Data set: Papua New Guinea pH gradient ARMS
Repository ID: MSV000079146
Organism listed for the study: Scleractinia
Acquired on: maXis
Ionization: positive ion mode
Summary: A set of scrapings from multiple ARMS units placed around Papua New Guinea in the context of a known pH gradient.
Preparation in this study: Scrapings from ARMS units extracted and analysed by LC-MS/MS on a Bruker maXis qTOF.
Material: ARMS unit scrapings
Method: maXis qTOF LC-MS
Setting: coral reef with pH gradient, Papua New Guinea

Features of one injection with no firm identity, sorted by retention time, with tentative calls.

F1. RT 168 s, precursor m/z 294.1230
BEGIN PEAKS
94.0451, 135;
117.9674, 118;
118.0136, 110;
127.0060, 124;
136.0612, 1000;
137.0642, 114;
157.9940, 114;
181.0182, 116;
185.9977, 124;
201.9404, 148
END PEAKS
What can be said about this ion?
Ion C12H16N5O4+, likely [M+H]+ of C12H15N5O4; structure open. This scan alone may not settle the call. Confidence 0.76.
Possible structures for C12H15N5O4 [M+H]+ (probability): COC(=O)C1CC(n2cnc3c(N)ncnc32)OC1CO, p=0.17 | something else, p=0.83

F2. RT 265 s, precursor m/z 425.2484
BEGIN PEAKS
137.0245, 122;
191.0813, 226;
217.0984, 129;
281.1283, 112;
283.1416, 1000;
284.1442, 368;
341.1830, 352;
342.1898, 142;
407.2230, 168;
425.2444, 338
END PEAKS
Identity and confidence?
Best ion formula, uncertain: C25H33N2O4+. This scan alone may not settle the call. Confidence 0.73.
Peak assignments: 341.1830 C20H25N2O3+ (C5H8O lost) | 283.1416 C17H19N2O2+ | 281.1283 C17H17N2O2+ | 191.0813 C10H11N2O2+ | 137.0245 C7H5O3+

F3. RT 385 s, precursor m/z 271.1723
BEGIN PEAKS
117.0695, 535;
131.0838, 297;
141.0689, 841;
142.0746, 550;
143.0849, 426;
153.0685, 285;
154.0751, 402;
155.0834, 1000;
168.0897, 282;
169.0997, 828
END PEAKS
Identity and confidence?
Best ion formula, uncertain: C18H23O2+. Confidence 0.80.
Peak assignments: 169.0997 C13H13+ | 155.0834 C12H11+ | 153.0685 C12H9+ | 143.0849 C11H11+ | 141.0689 C11H9+ | 131.0838 C10H11+ | 117.0695 C9H9+

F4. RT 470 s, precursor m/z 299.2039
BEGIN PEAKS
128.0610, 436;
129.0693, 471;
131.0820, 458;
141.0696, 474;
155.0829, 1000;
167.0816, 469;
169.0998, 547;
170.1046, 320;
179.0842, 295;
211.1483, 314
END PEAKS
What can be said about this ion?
Best ion formula, uncertain: C20H27O2+. Much of the strong signal is not assigned to this ion.
